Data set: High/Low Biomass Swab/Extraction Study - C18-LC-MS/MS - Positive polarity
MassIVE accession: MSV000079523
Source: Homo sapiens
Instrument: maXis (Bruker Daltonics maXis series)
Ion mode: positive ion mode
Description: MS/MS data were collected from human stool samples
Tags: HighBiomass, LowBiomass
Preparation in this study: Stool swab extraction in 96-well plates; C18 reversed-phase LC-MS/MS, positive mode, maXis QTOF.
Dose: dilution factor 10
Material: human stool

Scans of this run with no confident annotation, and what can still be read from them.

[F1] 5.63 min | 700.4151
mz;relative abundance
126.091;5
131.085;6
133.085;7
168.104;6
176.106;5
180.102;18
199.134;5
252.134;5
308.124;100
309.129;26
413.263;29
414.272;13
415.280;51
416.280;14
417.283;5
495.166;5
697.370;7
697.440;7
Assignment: Small ions: 131.085 C10H11+, 126.091 C7H12NO+.

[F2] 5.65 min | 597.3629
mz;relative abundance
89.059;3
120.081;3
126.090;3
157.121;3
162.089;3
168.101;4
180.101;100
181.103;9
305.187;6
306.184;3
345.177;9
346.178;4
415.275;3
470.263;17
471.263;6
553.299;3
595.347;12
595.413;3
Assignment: Likely Stercobilinogen, CCC1C(=O)NC(Cc2[nH]c(Cc3[nH]c(CC4NC(=O)C(C)C4CC)c(C)c3CCC(=O)O)c(CCC(=O)O)c2C)C1C (C33H48N4O6, [M+H]+). Class: Tetrapyrroles and derivatives.
Candidates for C33H48N4O6 [M+H]+, with the chance of each: Stercobilinogen, CCC1C(=O)NC(Cc2[nH]c(Cc3[nH]c(CC4NC(=O)C(C)C4CC)c(C)c3CCC(=O)O)c(CCC(=O)O)c2C)C1C (0.71); none of these (0.29)
Peak assignments: 180.101 C10H14NO2+; 345.177 C14H25N4O6+; 470.263 C26H36N3O5+

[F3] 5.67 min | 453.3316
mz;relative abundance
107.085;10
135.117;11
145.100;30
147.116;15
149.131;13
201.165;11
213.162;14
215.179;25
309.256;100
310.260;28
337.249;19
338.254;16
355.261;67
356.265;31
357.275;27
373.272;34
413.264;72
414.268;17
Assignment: Small ions: 147.116 C11H15+, 145.100 C11H13+, 107.085 C8H11+.

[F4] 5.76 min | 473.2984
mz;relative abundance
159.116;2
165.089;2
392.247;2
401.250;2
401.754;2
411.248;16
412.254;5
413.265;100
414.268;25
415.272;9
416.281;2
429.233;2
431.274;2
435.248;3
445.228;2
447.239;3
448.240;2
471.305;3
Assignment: Ion formula probably C25H42N2NaO5+.
Peak assignments: 411.248 C24H36NaO4+; 413.265 C24H38NaO4+

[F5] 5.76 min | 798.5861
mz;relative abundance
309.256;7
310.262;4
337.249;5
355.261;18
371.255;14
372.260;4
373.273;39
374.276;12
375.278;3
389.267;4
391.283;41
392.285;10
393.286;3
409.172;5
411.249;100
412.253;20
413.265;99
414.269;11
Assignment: Composition C48H80NO8+; not identified further. This ion alone may not settle the call.
Peak assignments: 309.256 C23H33+; 355.261 C24H35O2+; 371.255 C24H35O3+; 373.273 C24H37O3+; 389.267 C24H37O4+; 391.283 C24H39O4+; 413.265 C26H37O4+

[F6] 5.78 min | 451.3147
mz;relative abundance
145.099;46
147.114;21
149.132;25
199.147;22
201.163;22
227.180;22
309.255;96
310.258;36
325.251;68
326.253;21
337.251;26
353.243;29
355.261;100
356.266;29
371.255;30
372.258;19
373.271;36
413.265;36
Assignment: Small ions: 149.132 C11H17+.

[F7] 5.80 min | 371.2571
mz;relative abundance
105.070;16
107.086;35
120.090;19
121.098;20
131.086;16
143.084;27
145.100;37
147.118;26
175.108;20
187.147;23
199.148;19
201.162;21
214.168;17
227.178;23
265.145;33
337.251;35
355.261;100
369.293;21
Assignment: Composition C24H35O3+; not identified further.

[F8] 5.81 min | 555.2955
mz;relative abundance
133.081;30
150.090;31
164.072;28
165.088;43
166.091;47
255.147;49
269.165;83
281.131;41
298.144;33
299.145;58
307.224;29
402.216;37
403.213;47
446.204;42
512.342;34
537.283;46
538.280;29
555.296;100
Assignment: Neutral losses: H2O to 537.283.

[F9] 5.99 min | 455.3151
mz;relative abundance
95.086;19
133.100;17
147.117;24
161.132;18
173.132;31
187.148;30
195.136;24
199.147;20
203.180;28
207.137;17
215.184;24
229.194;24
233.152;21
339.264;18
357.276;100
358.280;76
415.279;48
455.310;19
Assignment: Ion formula probably C29H43O4+.
Peak assignments: 95.086 C7H11+; 161.132 C12H17+; 173.132 C13H17+; 187.148 C14H19+; 199.147 C15H19+; 207.137 C13H19O2+; 229.194 C17H25+; 233.152 C15H21O2+; 357.276 C24H37O2+; 455.310 C29H43O4+ precursor

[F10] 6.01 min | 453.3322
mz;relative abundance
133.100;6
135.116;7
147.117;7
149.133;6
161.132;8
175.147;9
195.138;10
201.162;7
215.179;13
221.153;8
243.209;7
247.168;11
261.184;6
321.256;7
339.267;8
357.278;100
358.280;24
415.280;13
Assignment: Small ions: 161.132 C12H17+, 149.133 C11H17+, 147.117 C11H15+, 135.116 C10H15+, 133.100 C10H13+. Ranked ion formulas (unconfirmed): C25H45N2O5+, score 0.24.

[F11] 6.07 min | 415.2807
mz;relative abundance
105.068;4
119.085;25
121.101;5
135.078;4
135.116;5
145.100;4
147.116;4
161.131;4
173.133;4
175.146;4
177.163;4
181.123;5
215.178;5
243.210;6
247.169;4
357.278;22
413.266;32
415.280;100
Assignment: Composition C24H40NaO4+; not identified further.
Peak assignments: 119.085 C9H11+; 121.101 C9H13+; 135.078 C7H12NaO+; 135.116 C10H15+; 145.100 C11H13+; 147.116 C11H15+; 161.131 C12H17+; 177.163 C13H21+; 215.178 C16H23+; 243.210 C18H27+; 247.169 C16H23O2+; 357.278 C24H37O2+; 415.280 C24H40NaO4+ precursor

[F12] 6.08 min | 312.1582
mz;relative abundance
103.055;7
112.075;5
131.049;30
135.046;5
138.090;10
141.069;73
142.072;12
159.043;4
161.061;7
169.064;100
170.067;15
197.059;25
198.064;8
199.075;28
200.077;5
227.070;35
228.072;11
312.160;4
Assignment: Likely Piperettine, O=C(C=CC=CC=Cc1ccc2c(c1)OCO2)N1CCCCC1 (C19H21NO3, [M+H]+).
Candidates for C19H21NO3 [M+H]+, with the chance of each: Piperettine, O=C(C=CC=CC=Cc1ccc2c(c1)OCO2)N1CCCCC1 (0.71); none of these (0.29)
Peak assignments: 103.055 C8H7+; 112.075 C6H10NO+ (piece *C(=O)N1CCCCC1); 131.049 C9H7O+; 138.090 C8H12NO+ (piece *C=CC(=O)N1CCCCC1); 141.069 C11H9+; 159.043 C10H7O2+; 169.064 C12H9O+; 197.059 C13H9O2+; 199.075 C13H11O2+ (piece *C=CC=CC=Cc1ccc2c(c1)OCO2); 227.070 C14H11O3+ (piece *C(=O)C=CC=CC=Cc1ccc2c(c1)OCO2); 312.160 C19H22NO3+ precursor

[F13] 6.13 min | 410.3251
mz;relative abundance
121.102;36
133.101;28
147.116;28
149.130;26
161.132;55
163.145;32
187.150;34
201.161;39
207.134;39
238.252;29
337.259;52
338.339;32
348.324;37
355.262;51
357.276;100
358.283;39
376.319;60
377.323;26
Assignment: Composition C24H44NO4+; not identified further.

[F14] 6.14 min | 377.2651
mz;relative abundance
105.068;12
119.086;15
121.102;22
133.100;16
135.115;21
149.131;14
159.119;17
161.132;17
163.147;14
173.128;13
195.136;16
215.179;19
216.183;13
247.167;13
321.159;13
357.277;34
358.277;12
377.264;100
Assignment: Ion formula probably C23H37O4+. A better scan would help confirm this.

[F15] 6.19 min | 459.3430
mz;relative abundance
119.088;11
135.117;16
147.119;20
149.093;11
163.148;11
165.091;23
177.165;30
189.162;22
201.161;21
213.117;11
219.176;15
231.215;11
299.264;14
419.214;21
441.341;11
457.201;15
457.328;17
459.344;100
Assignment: Small ions: 163.148 C12H19+, 135.117 C10H15+.
